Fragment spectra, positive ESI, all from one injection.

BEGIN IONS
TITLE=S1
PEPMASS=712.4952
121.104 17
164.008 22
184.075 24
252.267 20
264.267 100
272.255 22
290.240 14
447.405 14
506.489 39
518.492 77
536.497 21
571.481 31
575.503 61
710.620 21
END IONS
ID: Tentative composition C39H71NO8P+. This scan alone may not settle the call. Retention 9.6 min.
Peak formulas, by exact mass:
575.503 C37H67O4+
518.492 C34H64NO2+
447.405 C26H55O5+
264.267 C18H34N+
252.267 C17H34N+
184.075 C12H10NO+

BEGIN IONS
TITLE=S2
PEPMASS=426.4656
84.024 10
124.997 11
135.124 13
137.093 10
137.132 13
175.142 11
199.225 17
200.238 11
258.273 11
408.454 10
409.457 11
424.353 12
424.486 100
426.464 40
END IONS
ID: Mass differences fit H2O to 408.454. Fragments with one fitting formula: 137.132 C10H17+. Retention 9.7 min.

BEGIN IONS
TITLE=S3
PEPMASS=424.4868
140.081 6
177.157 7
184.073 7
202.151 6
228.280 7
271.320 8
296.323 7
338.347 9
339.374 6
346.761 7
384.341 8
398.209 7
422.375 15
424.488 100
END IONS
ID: Fragments with one fitting formula: 140.081 C6H10N3O+. Retention 10.0 min.

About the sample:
Study organism: Pseudomonas aeruginosa group
Acquired on: maXis
Run details: material: sputum culture in artificial CF medium; setting: pH 6
Study: WinCF pH Experiments
Keywords: cystic fibrosis
